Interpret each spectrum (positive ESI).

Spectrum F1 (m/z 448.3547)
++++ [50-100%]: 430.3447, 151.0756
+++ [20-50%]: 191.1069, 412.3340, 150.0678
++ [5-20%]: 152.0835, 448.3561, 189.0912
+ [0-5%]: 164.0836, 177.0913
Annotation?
Losses from the precursor: H2O to 430.3447, 2 H2O to 412.3340. Formula candidates: C26H46N3O3+ (score 0.85, explains 100%). If right, neutral C26H45N3O3, [M+H]+. If C26H46N3O3+: assigned ions: 430.3447 C26H44N3O2+, 412.3340 C26H42N3O+, 191.1069 C12H15O2+, 189.0912 C12H13O2+, 151.0756 C9H11O2+. It comes off at 617 s.

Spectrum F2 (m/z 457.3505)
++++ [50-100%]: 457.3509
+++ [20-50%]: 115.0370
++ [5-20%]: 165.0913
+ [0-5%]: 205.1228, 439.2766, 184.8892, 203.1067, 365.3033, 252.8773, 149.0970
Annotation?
Small ions: 149.0970 C10H13O+. Formula candidates: C24H50NaO6+ (score 0.19, explains 80%). It comes off at 621 s.

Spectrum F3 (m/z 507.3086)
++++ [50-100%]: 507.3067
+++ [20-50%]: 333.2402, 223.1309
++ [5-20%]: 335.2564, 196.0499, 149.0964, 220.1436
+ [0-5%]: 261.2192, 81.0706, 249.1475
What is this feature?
Tentative composition C25H48O8P+. Another ion of the same compound would help confirm this. It comes off at 622 s.

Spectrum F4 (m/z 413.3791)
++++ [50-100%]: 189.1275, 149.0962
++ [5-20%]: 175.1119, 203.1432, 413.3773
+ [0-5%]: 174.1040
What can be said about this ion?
[M+H-H2O]+ of C29H50O2; a weak lead is alpha-Tocopherol, Cc1c(C)c2c(c(C)c1O)CCC(C)(CCCC(C)CCCC(C)CCCC(C)C)O2 or something close to it. Class: Prenol lipids. Confidence 0.62. It comes off at 624 s.
Peak formulas, by exact mass: 413.3773 C29H49O+ precursor | 203.1432 C14H19O+ | 189.1275 C13H17O+ | 175.1119 C12H15O+ | 149.0962 C10H13O+
Possible structures (probability): alpha-Tocopherol, Cc1c(C)c2c(c(C)c1O)CCC(C)(CCCC(C)CCCC(C)CCCC(C)C)O2 as [M+H-H2O]+ (0.62) | 2,5,7,8-tetramethyl-2-(4,8,12-trimethyltridecyl)chromene, Cc1cc(C)c2c(c1C)OC(C)(CCCC(C)CCCC(C)CCCC(C)C)C=C2 as [M+H]+ (in silico) (0.04) | 2-hexadecyl-2,5,7,8-tetramethyl-3,4-dihydrochromen-6-ol, CCCCCCCCCCCCCCCCC1(C)CCc2c(C)c(O)c(C)c(C)c2O1 as [M+H-H2O]+ (0.03) | Cc1cc(C)c2c(c1C)OC(C)(CCCC(C)CCCC(C)CCCC(C)C)C(O)C2 as [M+H-H2O]+ (0.03) | Cc1c(C)c2c(c(C)c1O)CC(C)(CCCC(C)CCCC(C)CCCC(C)C)OC2 as [M+H-H2O]+ (0.03) | other (0.25)

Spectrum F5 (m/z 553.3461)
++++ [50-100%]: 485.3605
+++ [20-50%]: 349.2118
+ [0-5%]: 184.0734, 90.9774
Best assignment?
Formula candidates: C27H50N2NaO8+ (score 0.43, explains 88%). It comes off at 627 s.

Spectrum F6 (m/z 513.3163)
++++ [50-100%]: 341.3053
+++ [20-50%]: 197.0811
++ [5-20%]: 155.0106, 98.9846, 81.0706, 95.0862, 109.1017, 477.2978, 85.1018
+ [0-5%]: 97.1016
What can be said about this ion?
Tentatively the lipid LPG 18:0 (C24H49O9P, [M+H]+). Confidence 0.68. It comes off at 628 s.
Peak formulas, by exact mass: 477.2978 C24H46O7P+ (loss of 2 H2O) | 341.3053 C21H41O3+ | 197.0811 C10H13O4+ | 155.0106 C3H8O5P+ | 109.1017 C8H13+ | 98.9846 H4O4P+ | 95.0862 C7H11+ | 85.1018 C6H13+ | 81.0706 C6H9+

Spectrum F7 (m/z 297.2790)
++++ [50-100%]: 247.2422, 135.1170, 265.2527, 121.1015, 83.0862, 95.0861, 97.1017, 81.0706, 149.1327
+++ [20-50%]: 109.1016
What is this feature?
Ion C19H37O2+, likely [M+H]+ of C19H36O2; structure open. Class: Fatty Acyls. Confidence 0.84. It comes off at 631 s.
Peak formulas, by exact mass: 265.2527 C18H33O+ (loss of CH4O) | 247.2422 C18H31+ (loss of CH6O2) | 149.1327 C11H17+ | 135.1170 C10H15+ | 121.1015 C9H13+ | 109.1016 C8H13+ | 97.1017 C7H13+ | 95.0861 C7H11+ | 83.0862 C6H11+ | 81.0706 C6H9+

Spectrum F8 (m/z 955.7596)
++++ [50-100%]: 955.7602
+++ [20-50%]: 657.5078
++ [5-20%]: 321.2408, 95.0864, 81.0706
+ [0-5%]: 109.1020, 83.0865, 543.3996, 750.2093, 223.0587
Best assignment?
Tentative composition C57H104NaO9+. It comes off at 632 s.
Peak formulas, by exact mass: 955.7602 C57H104NaO9+ precursor | 657.5078 C39H70NaO6+ | 321.2408 C18H34NaO3+ | 223.0587 C9H12NaO5+ | 109.1020 C8H13+ | 95.0864 C7H11+ | 83.0865 C6H11+ | 81.0706 C6H9+

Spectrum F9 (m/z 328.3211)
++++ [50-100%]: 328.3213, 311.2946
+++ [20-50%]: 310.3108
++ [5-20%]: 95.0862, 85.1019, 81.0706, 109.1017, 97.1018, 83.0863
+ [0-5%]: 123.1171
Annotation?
[M+H]+ of C20H41NO2; probably NAE 18:0, CCCCCCCCCCCCCCCCCC(=O)NCCO or a near isomer. Confidence 0.82. It comes off at 635 s.
Peak formulas, by exact mass: 328.3213 C20H42NO2+ precursor | 311.2946 C20H39O2+ (loss of NH3) | 310.3108 C20H40NO+ (loss of H2O) | 123.1171 C9H15+ | 109.1017 C8H13+ | 97.1018 C7H13+ | 95.0862 C7H11+ | 85.1019 C6H13+ | 83.0863 C6H11+ | 81.0706 C6H9+
Possible structures for C20H41NO2 [M+H]+ (probability): NAE 18:0, CCCCCCCCCCCCCCCCCC(=O)NCCO (0.82) | other (0.18)

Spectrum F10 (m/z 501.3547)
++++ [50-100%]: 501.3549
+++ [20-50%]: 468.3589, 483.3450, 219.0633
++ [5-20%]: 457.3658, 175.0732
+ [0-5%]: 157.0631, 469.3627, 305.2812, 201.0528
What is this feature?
Ion C29H50NaO5+, likely [M+Na]+ of C29H50O5; structure open. Confidence 0.84. It comes off at 637 s.
Peak formulas, by exact mass: 501.3549 C29H50NaO5+ precursor | 483.3450 C29H48NaO4+ (loss of H2O) | 457.3658 C28H50NaO3+ (loss of CO2) | 305.2812 C19H38NaO+ | 219.0633 C10H12NaO4+ | 201.0528 C10H10NaO3+ | 175.0732 C9H12NaO2+ | 157.0631 C9H10NaO+
Possible structures for C29H50O5 [M+Na]+ (probability): CC1=C(C)C2(OO)OC(C)(CCCC(C)CCCC(C)CCCC(C)C)CCC23OC3(C)C1=O (0.30) | CC1=C2CCC(C)(CCCC(C)CCCC(C)CCCC(C)C)OC2(OO)C2(C)OC2(C)C1=O (0.16) | CCCCCCCCCCCCCCCCC1(C)CCC23OC2(C)C(=O)C(C)=C(C)C3(OO)O1 (0.05) | CC1=C(C)C2(OO)OC(C)(CCCC(C)CCCC(C)CCCC(C)CO)CCC2=C(C)C1=O (in silico) (0.03) | other (0.46)

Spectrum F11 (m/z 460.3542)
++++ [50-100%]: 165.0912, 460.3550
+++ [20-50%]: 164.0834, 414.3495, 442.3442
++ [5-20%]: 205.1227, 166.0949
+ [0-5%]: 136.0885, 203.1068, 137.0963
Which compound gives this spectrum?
Losses from the precursor: H2O to 442.3442, CH2O2 to 414.3495. Formula candidates: C27H46N3O3+ (score 0.75, explains 95%); C25H51NO4P+ (score 0.24, explains 95%). If right, neutral C27H45N3O3, [M+H]+. If C27H46N3O3+: fragments: 442.3442 C27H44N3O2+, 414.3495 C26H44N3O+, 205.1227 C13H17O2+, 165.0912 C10H13O2+. It comes off at 646 s.

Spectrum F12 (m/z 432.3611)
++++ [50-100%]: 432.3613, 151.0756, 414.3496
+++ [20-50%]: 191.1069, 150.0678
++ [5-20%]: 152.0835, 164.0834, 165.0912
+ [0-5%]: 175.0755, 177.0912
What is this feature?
Formula candidates: C24H51NO3P+ (score 0.10, explains 100%). It comes off at 648 s.

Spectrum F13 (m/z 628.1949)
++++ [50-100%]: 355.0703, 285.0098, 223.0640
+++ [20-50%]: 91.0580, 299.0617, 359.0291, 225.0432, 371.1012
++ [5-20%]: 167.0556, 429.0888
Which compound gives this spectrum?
Reads as siloxane background ion. Confidence 0.95. It comes off at 649 s.

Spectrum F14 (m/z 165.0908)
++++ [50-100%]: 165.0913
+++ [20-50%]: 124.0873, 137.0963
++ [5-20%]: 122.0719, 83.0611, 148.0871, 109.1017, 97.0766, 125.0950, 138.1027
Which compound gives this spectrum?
Tentative composition C10H13O2+. A better scan would help confirm this. It comes off at 652 s.

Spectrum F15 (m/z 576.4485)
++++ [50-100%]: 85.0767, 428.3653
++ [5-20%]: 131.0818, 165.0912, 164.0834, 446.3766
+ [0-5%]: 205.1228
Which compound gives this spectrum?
Small ions: 131.0818 C5H11N2O2+, 85.0767 C4H9N2+. It comes off at 653 s.

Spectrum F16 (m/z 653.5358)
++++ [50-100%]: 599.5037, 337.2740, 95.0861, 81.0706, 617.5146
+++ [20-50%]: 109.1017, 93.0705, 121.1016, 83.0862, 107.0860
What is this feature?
Tentative composition C39H73O7+. It comes off at 658 s.
Peak formulas, by exact mass: 617.5146 C39H69O5+ (loss of 2 H2O) | 599.5037 C39H67O4+ (loss of 3 H2O) | 337.2740 C21H37O3+ | 121.1016 C9H13+ | 109.1017 C8H13+ | 107.0860 C8H11+ | 95.0861 C7H11+ | 93.0705 C7H9+ | 83.0862 C6H11+ | 81.0706 C6H9+

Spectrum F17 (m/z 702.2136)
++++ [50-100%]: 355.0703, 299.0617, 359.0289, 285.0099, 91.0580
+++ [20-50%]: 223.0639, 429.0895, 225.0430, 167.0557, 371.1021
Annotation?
Reads as siloxane background ion. Confidence 0.95. It comes off at 662 s.

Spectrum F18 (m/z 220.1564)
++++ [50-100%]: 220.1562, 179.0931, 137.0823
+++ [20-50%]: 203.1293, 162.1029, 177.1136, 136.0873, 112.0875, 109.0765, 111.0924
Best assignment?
Tentative composition C11H18N5+. Confidence 0.52. It comes off at 663 s.
Peak formulas, by exact mass: 220.1562 C11H18N5+ precursor | 203.1293 C11H15N4+ (loss of NH3) | 162.1029 C9H12N3+ (loss of C2H6N2) | 137.0823 C6H9N4+ (loss of C5H9N) | 136.0873 C7H10N3+ (loss of C4H8N2) | 112.0875 C5H10N3+ | 111.0924 C6H11N2+ | 109.0765 C6H9N2+

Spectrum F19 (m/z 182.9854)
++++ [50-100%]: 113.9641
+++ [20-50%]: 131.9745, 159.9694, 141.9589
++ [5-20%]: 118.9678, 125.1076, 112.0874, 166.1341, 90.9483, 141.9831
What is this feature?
Unknown. It comes off at 664 s.

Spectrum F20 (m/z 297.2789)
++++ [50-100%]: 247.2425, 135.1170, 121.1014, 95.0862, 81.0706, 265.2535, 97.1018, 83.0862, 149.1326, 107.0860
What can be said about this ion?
Ion C19H37O2+, likely [M+H]+ of C19H36O2; structure open. Class: Fatty Acyls. Confidence 0.84. It comes off at 667 s.
Peak formulas, by exact mass: 265.2535 C18H33O+ (loss of CH4O) | 247.2425 C18H31+ (loss of CH6O2) | 149.1326 C11H17+ | 135.1170 C10H15+ | 121.1014 C9H13+ | 107.0860 C8H11+ | 97.1018 C7H13+ | 95.0862 C7H11+ | 83.0862 C6H11+ | 81.0706 C6H9+

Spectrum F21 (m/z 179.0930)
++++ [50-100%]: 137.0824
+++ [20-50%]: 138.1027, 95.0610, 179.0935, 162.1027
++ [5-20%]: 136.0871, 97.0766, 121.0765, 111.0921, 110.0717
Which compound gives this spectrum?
Ion C8H11N4O+, likely [M+H]+ of C8H10N4O; structure open. Confidence 0.81. It comes off at 668 s.
Peak formulas, by exact mass: 179.0935 C8H11N4O+ precursor | 137.0824 C6H9N4+ (loss of C2H2O) | 136.0871 C7H10N3+ (loss of HNCO) | 121.0765 C7H9N2+ (loss of CH2N2O) | 111.0921 C6H11N2+ (loss of C2N2O) | 110.0717 C5H8N3+ (loss of C3H3NO) | 97.0766 C5H9N2+ (loss of C3H2N2O) | 95.0610 C5H7N2+ (loss of C3H4N2O)

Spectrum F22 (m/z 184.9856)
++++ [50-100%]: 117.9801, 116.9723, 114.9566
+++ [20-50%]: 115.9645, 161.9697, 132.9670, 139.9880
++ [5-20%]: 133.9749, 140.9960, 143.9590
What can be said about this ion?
Reads as inorganic or metal-containing ion. Confidence 0.80. It comes off at 670 s.

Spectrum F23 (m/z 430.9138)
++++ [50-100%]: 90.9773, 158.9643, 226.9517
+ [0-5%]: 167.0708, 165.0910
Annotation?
Probably not a sample metabolite as such: salt cluster ion, C6H6O12Na7+. Confidence 0.84. It comes off at 675 s.

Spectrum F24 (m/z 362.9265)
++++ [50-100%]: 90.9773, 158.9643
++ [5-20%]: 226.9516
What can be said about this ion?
Reads as inorganic or metal-containing ion. Confidence 0.80. It comes off at 676 s.

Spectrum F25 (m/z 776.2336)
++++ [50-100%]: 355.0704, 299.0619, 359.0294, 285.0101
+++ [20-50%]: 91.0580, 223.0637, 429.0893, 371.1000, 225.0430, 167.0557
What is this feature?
Reads as siloxane background ion. Confidence 0.95. It comes off at 680 s.

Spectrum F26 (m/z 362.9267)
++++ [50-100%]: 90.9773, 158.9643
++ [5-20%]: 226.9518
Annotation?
Probably not a sample metabolite as such: salt cluster ion, C5H5O10Na6+. Confidence 0.94. It comes off at 682 s.

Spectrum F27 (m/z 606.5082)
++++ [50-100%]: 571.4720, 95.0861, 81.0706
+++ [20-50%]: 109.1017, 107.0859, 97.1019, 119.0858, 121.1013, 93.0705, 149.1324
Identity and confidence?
Ion C37H68NO5+, likely [M+NH4]+ of C37H64O5; structure open. Confidence 0.71. It comes off at 683 s.
Peak formulas, by exact mass: 571.4720 C37H63O4+ (loss of H2O + NH3) | 149.1324 C11H17+ | 121.1013 C9H13+ | 119.0858 C9H11+ | 109.1017 C8H13+ | 107.0859 C8H11+ | 97.1019 C7H13+ | 95.0861 C7H11+ | 93.0705 C7H9+ | 81.0706 C6H9+

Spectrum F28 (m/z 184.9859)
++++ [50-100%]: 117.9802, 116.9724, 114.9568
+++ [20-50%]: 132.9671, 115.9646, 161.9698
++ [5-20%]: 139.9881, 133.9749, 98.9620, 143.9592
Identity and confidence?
Reads as inorganic or metal-containing ion. Confidence 0.80. It comes off at 691 s.

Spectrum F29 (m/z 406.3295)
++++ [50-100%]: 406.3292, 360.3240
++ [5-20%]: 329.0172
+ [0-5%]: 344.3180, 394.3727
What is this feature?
Ion C23H45NNaO3+, likely [M+Na]+ of C23H45NO3; structure open. Confidence 0.72. It comes off at 691 s.
Peak formulas, by exact mass: 406.3292 C23H45NNaO3+ precursor | 360.3240 C22H43NNaO+ (loss of CH2O2) | 344.3180 C20H42NO3+ (loss of C3H3Na)
Possible structures for C23H45NO3 [M+Na]+ (probability): Serinolamide A, CCCCCCCCCCCCCC=CCCC(=O)N(C)C(CO)COC (0.26) | 11-(dodecanoylamino)undecanoic acid, CCCCCCCCCCCC(=O)NCCCCCCCCCCC(=O)O (0.04) | other (0.70)

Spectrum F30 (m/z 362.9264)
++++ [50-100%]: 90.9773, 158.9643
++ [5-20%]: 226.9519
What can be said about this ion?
Probably not a sample metabolite as such: salt cluster ion, C5H5O10Na6+. Confidence 0.94. It comes off at 693 s.

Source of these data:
Organism or sample type: Mus musculus
Acquired on: Q Exactive
Study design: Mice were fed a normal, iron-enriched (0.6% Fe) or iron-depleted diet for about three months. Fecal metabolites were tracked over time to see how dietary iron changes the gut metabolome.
Treatment: normal chow diet (control)
Health: healthy
Extract: methanol-water (4:1)
Method: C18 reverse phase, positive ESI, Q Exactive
Time: day 96
Material: feces
Dataset: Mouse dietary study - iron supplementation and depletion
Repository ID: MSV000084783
